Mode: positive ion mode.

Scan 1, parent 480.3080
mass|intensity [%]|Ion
95.0863|15|C7H11+
107.0874|14|
109.1016|24|C8H13+
111.1216|10|
135.1150|8|
137.1339|8|
148.1225|9|
149.1298|12|
155.0076|9|
173.0153|10|
184.0720|31|
185.0772|10|
198.0535|16|
200.1769|8|
306.2830|8|
308.2908|11|
337.2767|28|
338.0664|9|
339.2891|100|C21H39O3+
340.2928|41|
369.1301|9|
478.3204|20|
Annotation: Best ion formula, uncertain: C23H47NO7P+. Likely class: Glycerophospholipids. It comes off at 6.1 min.

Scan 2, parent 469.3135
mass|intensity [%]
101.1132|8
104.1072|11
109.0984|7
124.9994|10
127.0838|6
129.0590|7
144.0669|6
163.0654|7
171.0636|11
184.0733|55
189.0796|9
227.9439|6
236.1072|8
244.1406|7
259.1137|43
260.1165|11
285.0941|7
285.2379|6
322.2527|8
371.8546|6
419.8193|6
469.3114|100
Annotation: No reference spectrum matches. No confident formula. Small ions: 104.1072 C5H14NO+. Commonly read as 104.1072 (choline), though other structures fit. It comes off at 6.0 min.

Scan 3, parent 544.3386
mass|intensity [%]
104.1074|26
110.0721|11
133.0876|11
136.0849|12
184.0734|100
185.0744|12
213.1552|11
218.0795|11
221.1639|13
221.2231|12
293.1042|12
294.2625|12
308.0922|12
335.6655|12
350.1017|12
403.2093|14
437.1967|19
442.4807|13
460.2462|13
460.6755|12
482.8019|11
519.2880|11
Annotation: Best ion formula, uncertain: C28H51NO7P+. It comes off at 5.9 min.

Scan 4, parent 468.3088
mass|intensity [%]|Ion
97.0668|6|
104.1076|12|C5H14NO+
120.0837|5|
124.9981|8|
131.0857|5|C10H11+
141.1045|5|
155.0088|9|C3H8O5P+
161.1165|9|C8H17O3+
166.0667|5|
184.0726|100|
186.0795|5|
211.2037|6|C14H27O+
215.0886|13|
259.1096|7|
271.0826|6|
285.2383|7|
323.0252|5|
327.0033|5|
331.1250|5|
340.4208|8|
363.6735|5|
450.2944|11|C22H45NO6P+ (H2O lost)
Annotation: Best ion formula, uncertain: C22H47NO7P+. Likely class: Glycerophospholipids. It comes off at 6.0 min.

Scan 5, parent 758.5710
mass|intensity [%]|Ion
135.0826|7|
138.0514|8|
184.0727|100|
185.0684|10|C8H11NO4+•
185.0961|7|C13H13O+
223.0897|8|
252.0936|9|
261.1339|7|
274.0920|7|
279.1704|7|C13H28O4P+
289.2575|7|
337.2627|7|
361.1377|8|C16H26O7P+
437.1957|23|
438.1940|8|
438.3770|7|
439.2015|8|
485.7723|7|
486.5876|9|
542.3146|7|
579.5126|7|
625.7120|8|
Annotation: A weak lead: PC 34:2, C42H80NO8P, [M+H]+. A better scan would help confirm this. It comes off at 5.9 min.

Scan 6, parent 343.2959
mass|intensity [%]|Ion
110.0742|7|
110.1013|8|
145.0180|7|
146.0636|8|
156.9327|8|
163.0754|7|C10H11O2+
165.1662|9|
172.1073|8|
176.9499|9|
183.1719|18|
184.1831|7|
185.1340|9|
187.0621|8|
209.0885|8|
213.0944|7|
240.2308|100|C15H30NO+
241.2362|22|
242.2361|7|
253.0635|8|
265.0127|7|
297.2231|9|
304.1378|10|
Annotation: Ion formula C19H39N2O3+; adduct and structure open. Likely class: Carboxylic acids and derivatives. A better scan would help confirm this. It comes off at 4.9 min.

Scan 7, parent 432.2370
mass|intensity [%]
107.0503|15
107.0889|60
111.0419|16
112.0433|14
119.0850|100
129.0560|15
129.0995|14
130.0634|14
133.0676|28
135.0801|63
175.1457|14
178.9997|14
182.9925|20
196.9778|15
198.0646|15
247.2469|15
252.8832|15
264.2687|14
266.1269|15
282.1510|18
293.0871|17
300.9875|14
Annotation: Best ion formula, uncertain: C24H34NO6+. It comes off at 5.4 min.

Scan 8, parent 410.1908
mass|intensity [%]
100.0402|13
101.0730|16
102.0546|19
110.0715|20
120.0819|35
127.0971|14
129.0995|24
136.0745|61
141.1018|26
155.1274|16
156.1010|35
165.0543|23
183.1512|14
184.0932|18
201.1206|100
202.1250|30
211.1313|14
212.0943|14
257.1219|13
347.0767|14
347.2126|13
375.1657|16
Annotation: Best ion formula, uncertain: C19H28N3O7+. It comes off at 3.3 min.

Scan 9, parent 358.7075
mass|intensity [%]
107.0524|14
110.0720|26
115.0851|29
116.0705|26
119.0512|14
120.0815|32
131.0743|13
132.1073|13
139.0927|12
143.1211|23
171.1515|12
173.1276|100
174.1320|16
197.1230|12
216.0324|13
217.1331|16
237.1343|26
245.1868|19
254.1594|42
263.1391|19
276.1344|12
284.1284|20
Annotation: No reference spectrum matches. No confident formula. Small ions: 120.0815 C8H10N+, 116.0705 C5H10NO2+, 115.0851 C5H11N2O+. Commonly read as 120.0815 (phenylalanine immonium), though other structures fit. It comes off at 3.9 min.

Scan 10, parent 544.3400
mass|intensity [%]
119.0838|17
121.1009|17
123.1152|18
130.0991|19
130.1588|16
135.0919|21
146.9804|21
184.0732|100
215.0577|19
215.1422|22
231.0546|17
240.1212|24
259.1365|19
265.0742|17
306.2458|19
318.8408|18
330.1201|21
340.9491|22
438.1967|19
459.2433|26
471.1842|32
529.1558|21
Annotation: Best ion formula, uncertain: C28H51NO7P+. A better scan would help confirm this. It comes off at 5.7 min.

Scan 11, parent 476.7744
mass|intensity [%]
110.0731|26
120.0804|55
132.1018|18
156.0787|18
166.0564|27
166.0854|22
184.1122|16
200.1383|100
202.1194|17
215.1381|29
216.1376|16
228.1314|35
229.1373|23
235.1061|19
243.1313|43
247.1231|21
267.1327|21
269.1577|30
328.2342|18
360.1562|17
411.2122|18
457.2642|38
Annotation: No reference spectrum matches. No confident formula. Small ions: 132.1018 C6H14NO2+, 120.0804 C8H10N+. Commonly read as 120.0804 (phenylalanine immonium), though other structures fit. It comes off at 4.4 min.

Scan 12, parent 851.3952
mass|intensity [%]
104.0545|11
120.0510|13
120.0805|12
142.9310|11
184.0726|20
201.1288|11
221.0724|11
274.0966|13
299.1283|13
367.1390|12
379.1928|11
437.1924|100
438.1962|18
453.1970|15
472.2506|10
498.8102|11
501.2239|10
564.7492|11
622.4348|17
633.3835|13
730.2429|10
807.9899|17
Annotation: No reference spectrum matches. No confident formula. Small ions: 120.0805 C8H10N+. It comes off at 5.3 min.

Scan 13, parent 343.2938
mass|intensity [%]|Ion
96.0861|9|
110.0712|20|
110.0909|8|
126.8732|10|
133.0274|9|
158.1153|16|
162.9536|10|
176.9393|12|
190.0894|10|
195.0659|12|
201.0470|12|
214.1636|9|
227.0233|9|
229.0014|9|
229.9289|9|
230.1007|10|
230.1323|9|
240.2327|100|C15H30NO+
241.2334|15|
243.0824|11|
246.9596|10|
285.8261|9|
Annotation: Best ion formula, uncertain: C19H39N2O3+. Likely class: Carboxylic acids and derivatives. It comes off at 4.8 min.

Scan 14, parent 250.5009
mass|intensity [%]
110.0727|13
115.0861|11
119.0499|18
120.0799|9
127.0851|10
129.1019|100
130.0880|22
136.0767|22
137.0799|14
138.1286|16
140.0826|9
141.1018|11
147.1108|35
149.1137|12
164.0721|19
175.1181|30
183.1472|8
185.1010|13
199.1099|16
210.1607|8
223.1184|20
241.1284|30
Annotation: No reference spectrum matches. No confident formula. It comes off at 3.0 min.

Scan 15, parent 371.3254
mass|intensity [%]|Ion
61.9238|6|
102.0548|5|C4H8NO2+
105.0770|7|
109.1046|10|
121.0638|6|C8H9O+
134.9326|5|
141.0951|7|
143.9953|6|
164.1230|7|
184.1104|5|
190.9978|6|
203.0590|8|
211.2053|9|C14H27O+
225.1881|6|
243.1167|5|
249.0697|9|
268.2617|100|C17H34NO+
269.2685|29|
278.1022|7|
295.1945|8|
342.1249|6|
343.2178|6|
Annotation: Best ion formula, uncertain: C21H43N2O3+. It comes off at 5.6 min.

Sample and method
Sample origin: Homo sapiens
Instrument: maXis
Run details: treatment: uncultured sputum; clinical group: cystic fibrosis; material: cystic fibrosis sputum
Study: WinCF pH Experiment Dec 2015
Keywords: Cystic Fibrosis
